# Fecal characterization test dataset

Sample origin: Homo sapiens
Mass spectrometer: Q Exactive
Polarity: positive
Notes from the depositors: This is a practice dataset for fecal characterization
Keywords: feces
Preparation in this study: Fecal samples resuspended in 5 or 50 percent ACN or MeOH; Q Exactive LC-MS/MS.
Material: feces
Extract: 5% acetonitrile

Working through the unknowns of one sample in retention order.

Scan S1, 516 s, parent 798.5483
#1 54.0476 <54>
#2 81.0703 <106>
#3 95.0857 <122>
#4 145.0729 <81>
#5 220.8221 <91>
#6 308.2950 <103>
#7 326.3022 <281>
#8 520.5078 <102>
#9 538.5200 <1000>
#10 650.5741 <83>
Likely the lipid PI-Cer 34:0;O3 (C40H80NO12P, [M+H]+). Confidence 0.71.
Peak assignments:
  81.0703: C6H9+
  95.0857: C7H11+
  308.2950: C20H38NO+
  520.5078: C34H66NO2+
  538.5200: C34H68NO3+

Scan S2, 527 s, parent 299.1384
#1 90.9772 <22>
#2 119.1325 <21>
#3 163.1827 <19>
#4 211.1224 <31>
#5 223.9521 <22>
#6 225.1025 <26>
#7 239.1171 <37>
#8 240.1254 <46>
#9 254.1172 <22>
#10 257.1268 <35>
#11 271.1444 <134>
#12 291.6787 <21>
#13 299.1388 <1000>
Losses from the precursor: CO to 271.1444, CH3NO to 254.1172, C2H4O2 to 239.1171. Candidate ion formulas, none certain: C17H19N2O3+, score 0.78. If right, neutral C17H18N2O3, [M+H]+. Assuming C17H19N2O3+: fragment formulas: 271.1444 C16H19N2O2+, 254.1172 C16H16NO2+, 239.1171 C15H15N2O+, 225.1025 C14H13N2O+, 211.1224 C14H15N2+.

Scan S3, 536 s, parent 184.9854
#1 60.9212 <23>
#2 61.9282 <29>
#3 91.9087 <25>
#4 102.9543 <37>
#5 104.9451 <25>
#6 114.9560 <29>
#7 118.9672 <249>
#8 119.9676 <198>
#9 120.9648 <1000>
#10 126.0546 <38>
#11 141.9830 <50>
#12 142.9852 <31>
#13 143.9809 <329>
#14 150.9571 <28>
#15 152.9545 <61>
Likely inorganic or metal-containing ion. Confidence 0.80.

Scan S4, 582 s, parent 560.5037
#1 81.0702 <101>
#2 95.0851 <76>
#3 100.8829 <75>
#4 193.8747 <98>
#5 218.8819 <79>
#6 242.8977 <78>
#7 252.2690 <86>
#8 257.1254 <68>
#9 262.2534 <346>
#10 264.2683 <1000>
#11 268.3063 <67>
Likely the lipid Cer 36:4;O2 (C36H65NO3, [M+H]+). Confidence 0.87.
Peak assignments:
  81.0702: C6H9+
  95.0851: C7H11+
  252.2690: C17H34N+
  262.2534: C18H32N+
  264.2683: C18H34N+

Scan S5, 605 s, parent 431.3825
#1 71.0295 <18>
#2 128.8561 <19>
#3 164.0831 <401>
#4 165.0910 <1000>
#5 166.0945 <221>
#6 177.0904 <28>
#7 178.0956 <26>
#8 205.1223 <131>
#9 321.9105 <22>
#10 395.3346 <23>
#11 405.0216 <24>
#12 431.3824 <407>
Candidate ion formulas, none certain: C24H51N2O4+, score 0.33.

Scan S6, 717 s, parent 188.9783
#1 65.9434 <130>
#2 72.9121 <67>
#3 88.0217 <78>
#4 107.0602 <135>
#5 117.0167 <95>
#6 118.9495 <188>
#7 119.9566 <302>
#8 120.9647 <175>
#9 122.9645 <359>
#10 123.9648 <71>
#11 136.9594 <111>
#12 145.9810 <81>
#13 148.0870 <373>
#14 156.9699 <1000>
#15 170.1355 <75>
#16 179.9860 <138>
Likely inorganic or metal-containing ion. Confidence 0.80.

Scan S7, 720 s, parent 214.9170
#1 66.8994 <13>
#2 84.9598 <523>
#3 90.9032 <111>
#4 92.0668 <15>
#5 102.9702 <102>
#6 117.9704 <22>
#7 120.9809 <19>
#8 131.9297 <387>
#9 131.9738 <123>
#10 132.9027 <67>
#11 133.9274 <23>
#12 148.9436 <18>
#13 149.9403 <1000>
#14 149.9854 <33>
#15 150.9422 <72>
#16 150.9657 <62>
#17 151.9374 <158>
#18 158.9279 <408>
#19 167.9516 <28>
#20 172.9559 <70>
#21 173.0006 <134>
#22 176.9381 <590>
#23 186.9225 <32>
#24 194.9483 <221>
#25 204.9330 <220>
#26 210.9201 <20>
Likely inorganic or metal-containing ion. Confidence 0.80.

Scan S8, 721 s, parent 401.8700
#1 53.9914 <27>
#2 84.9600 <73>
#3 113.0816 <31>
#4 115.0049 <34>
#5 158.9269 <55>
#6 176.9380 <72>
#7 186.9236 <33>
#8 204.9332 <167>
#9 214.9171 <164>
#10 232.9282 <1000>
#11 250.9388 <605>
Likely inorganic or metal-containing ion. Confidence 0.80.

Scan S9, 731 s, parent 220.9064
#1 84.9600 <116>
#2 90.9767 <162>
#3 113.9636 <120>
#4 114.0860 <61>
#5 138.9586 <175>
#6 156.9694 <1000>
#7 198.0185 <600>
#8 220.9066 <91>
Likely inorganic or metal-containing ion. Confidence 0.80.
